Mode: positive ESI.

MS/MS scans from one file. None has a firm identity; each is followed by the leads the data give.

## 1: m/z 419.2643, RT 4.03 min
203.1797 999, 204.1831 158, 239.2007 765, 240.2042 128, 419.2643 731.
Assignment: Tentative composition C21H39O8+. Confidence 0.74.
Candidates for C21H38O8 [M+H]+, with the chance of each: CC(C)(O)C1CCC2(C)C(O)CCC(C)(OC3OC(CO)C(O)C(O)C3O)C2C1: 0.14; other: 0.86
Assigned peaks: 419.2643 C21H39O8+ (precursor); 239.2007 C15H27O2+; 203.1797 C15H23+

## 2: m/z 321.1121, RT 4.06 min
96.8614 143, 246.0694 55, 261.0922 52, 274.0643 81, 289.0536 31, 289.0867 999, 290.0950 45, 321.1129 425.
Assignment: Likely formula C20H16O4 ([M+H]+, ion C20H17O4+). Confidence 0.74.
Assigned peaks: 321.1129 C20H17O4+ (precursor); 289.0867 C19H13O3+ loss of CH4O; 261.0922 C18H13O2+ loss of C2H4O2

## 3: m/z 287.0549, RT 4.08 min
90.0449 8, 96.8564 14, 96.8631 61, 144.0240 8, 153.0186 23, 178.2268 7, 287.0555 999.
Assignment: Tentative composition C15H11O6+.

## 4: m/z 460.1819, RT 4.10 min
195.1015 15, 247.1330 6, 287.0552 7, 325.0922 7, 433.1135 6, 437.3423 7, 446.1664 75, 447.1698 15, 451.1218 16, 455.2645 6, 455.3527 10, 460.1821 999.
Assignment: Composition C20H30NO11+; not identified further. A better scan would help confirm this. Confidence 0.98.
Assigned peaks: 460.1821 C20H30NO11+ (precursor); 446.1664 C19H28NO11+ loss of CH2; 325.0922 C15H17O8+; 247.1330 C15H19O3+; 195.1015 C11H15O3+

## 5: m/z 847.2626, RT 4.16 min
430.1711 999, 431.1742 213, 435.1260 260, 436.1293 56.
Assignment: Likely formula C19H24O10 ([2M+Na]+, ion C38H48NaO20+). This ion alone may not settle the call. Confidence 0.89.
Assigned peaks: 435.1260 C28H19O5+

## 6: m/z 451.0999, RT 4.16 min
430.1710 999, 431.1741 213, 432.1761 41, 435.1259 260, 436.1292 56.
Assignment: Composition C19H24KO10+; not identified further. This ion alone may not settle the call. Some main peaks are unassigned, so the spectrum may be mixed.

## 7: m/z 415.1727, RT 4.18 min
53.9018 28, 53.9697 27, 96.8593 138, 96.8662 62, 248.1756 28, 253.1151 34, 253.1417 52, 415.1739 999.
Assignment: Tentative composition C18H32KO8+. This ion alone may not settle the call.

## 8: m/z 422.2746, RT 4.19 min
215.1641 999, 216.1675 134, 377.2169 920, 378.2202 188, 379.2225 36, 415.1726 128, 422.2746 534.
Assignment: Losses from the precursor: C2H7N to 377.2169. Tentative formulas, best first: C20H40NO8+ (63% of fragment height).

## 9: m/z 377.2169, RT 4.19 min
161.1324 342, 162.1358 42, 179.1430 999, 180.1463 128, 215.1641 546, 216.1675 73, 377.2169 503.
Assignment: Tentative composition C18H33O8+. Confidence 0.83.
Assigned peaks: 377.2169 C18H33O8+ (precursor); 215.1641 C12H23O3+; 179.1430 C12H19O+; 161.1324 C12H17+

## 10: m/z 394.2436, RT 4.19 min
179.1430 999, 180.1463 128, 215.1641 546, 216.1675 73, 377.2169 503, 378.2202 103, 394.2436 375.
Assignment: Likely formula C18H32O8 ([M+NH4]+, ion C18H36NO8+). A better scan would help confirm this. Confidence 0.92.
Assigned peaks: 394.2436 C18H36NO8+ (precursor); 377.2169 C18H33O8+ loss of NH3; 215.1641 C12H23O3+; 179.1430 C12H19O+

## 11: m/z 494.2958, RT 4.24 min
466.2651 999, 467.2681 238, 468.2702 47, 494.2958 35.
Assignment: Composition C23H44NO10+; not identified further. A better scan would help confirm this. Confidence 0.98.
Assigned peaks: 494.2958 C23H44NO10+ (precursor); 466.2651 C21H40NO10+ loss of C2H4

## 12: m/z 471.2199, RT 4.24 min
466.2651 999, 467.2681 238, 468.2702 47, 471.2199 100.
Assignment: Composition C21H36NaO10+; not identified further. A better scan would help confirm this. Some main peaks are unassigned, so the spectrum may be mixed.

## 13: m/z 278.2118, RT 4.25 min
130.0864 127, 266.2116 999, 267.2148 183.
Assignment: Likely formula C17H27NO2 ([M+H]+, ion C17H28NO2+). Confidence 0.77.
Assigned peaks: 130.0864 C6H12NO2+

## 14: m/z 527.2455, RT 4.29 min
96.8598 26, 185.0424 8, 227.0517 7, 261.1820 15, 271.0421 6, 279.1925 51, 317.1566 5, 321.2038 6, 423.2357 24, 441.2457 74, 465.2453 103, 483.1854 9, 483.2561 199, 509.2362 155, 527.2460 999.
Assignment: Losses from the precursor: H2O to 509.2362, CO2 to 483.2561, C3H2O3 to 441.2457. Tentative formulas, best first: C21H39N2O13+ (90% of fragment height). The first would be C21H38N2O13 as [M+H]+. If C21H39N2O13+: assigned ions: 509.2362 C21H37N2O12+, 483.2561 C20H39N2O11+, 483.1854 C18H31N2O13+, 465.2453 C20H37N2O10+, 441.2457 C18H37N2O10+, 423.2357 C18H35N2O9+, 279.1925 C12H27N2O5+, 261.1820 C12H25N2O4+.

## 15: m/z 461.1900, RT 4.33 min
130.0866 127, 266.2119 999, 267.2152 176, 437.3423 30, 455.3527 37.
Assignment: No confident match or formula.

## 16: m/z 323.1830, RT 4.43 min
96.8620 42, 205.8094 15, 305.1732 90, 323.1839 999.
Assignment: Tentative composition C16H28NaO5+. Confidence 0.88.
Assigned peaks: 323.1839 C16H28NaO5+ (precursor); 305.1732 C16H26NaO4+ loss of H2O

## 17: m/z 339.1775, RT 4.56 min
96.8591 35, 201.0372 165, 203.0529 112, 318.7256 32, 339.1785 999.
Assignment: Likely formula C16H28O6 ([M+Na]+, ion C16H28NaO6+). Confidence 0.87.
Candidates for C16H28O6 [M+Na]+, with the chance of each: Geranyl beta-D-glucopyranoside, CC(C)=CCCC(C)=CCOC1OC(CO)C(O)C(O)C1O: 0.25; linalool glucoside, C=CC(C)(CCC=C(C)C)OC1OC(CO)C(O)C(O)C1O: 0.08; other: 0.67
Assigned peaks: 339.1785 C16H28NaO6+ (precursor); 203.0529 C6H12NaO6+; 201.0372 C6H10NaO6+

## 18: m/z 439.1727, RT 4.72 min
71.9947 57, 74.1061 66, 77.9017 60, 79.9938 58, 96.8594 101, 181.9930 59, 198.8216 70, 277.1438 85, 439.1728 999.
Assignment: Tentative composition C20H32KO8+. This ion alone may not settle the call.

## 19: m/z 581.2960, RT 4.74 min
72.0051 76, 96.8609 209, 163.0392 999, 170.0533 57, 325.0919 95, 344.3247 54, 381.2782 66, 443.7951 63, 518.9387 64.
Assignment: Tentative composition C30H45O11+. This ion alone may not settle the call. Confidence 0.84.
Assigned peaks: 325.0919 C15H17O8+; 163.0392 C9H7O3+
